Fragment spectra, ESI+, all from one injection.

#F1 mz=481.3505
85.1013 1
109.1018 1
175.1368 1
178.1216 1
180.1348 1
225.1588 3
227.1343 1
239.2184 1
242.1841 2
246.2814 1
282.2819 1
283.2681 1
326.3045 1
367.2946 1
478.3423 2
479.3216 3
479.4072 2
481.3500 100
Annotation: Tentative composition C26H50NaO6+. Another ion of the same compound would help confirm this. Retention 7.6 min.

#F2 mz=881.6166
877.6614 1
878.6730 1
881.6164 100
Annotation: Tentative composition C44H90NaO15+. Another ion of the same compound would help confirm this. Retention 7.6 min.

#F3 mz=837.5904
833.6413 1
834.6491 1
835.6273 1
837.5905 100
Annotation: Tentative composition C42H86NaO14+. Another ion of the same compound would help confirm this. Retention 7.6 min.

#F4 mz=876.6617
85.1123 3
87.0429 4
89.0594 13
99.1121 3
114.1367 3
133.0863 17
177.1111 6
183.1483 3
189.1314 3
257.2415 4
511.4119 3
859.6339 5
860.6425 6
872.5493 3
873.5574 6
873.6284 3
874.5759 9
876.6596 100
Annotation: Tentative composition C44H94NO15+. Retention 7.6 min.

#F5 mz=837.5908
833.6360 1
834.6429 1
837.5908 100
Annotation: Tentative composition C42H86NaO14+. Another ion of the same compound would help confirm this. Retention 7.6 min.

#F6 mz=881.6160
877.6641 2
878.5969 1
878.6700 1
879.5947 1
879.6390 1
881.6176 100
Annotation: Tentative composition C44H90NaO15+. Another ion of the same compound would help confirm this. Retention 7.6 min.

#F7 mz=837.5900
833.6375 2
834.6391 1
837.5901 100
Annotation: Tentative composition C42H86NaO14+. Another ion of the same compound would help confirm this. Retention 7.6 min.

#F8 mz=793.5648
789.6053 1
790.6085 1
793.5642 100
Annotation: Tentative composition C40H82NaO13+. Another ion of the same compound would help confirm this. Retention 7.6 min.

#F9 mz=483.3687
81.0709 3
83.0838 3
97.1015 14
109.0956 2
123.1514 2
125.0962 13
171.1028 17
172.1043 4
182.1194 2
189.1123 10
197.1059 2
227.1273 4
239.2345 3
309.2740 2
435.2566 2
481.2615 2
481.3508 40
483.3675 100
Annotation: Tentative composition C28H51O6+. A better scan would help confirm this. Retention 7.6 min.

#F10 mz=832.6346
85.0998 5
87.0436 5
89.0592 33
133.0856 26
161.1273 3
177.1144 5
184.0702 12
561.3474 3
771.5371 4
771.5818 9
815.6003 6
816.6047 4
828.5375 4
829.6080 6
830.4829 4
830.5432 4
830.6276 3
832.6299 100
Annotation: Small ions: 89.0592 C4H9O2+, 87.0436 C4H7O2+. Possible markers: 89.0592 (polyethylene glycol unit). Retention 7.6 min.

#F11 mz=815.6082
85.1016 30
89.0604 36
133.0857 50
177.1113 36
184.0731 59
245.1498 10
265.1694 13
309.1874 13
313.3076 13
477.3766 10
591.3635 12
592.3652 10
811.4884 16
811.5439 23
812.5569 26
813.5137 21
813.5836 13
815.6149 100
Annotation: Small ions: 89.0604 C4H9O2+, 85.1016 C6H13+. Possible markers: 89.0604 (polyethylene glycol unit). Retention 7.6 min.

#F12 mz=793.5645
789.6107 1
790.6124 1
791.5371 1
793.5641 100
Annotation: Tentative composition C40H82NaO13+. Another ion of the same compound would help confirm this. Retention 7.6 min.

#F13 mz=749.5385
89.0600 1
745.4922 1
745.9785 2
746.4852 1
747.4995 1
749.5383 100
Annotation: Tentative composition C38H78NaO12+. Another ion of the same compound would help confirm this. Retention 7.6 min.

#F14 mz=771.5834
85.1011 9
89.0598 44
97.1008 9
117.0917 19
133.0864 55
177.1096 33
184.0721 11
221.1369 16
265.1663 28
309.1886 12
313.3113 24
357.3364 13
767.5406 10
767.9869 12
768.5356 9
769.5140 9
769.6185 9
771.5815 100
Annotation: C40H83O13+; most likely C40H82O13 as [M+H]+. No structure assigned. Estimated probability 0.75. Retention 7.6 min.
Structure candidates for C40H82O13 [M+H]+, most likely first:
- CCCCCCCCCCCCCCCCOCCOCCOCCOCCOCCOCCOCCOCCOCCOCCOCCOCCO (32%)
- none of these (68%)
Peak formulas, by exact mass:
- 85.1011 C6H13+
- 89.0598 C4H9O2+
- 97.1008 C7H13+
- 117.0917 C6H13O2+
- 184.0721 C9H12O4+•
- 313.3113 C20H41O2+
- 357.3364 C22H45O3+
- 771.5815 C40H83O13+ precursor

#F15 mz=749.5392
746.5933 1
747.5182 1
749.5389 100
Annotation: Tentative composition C38H78NaO12+. Another ion of the same compound would help confirm this. Retention 7.6 min.
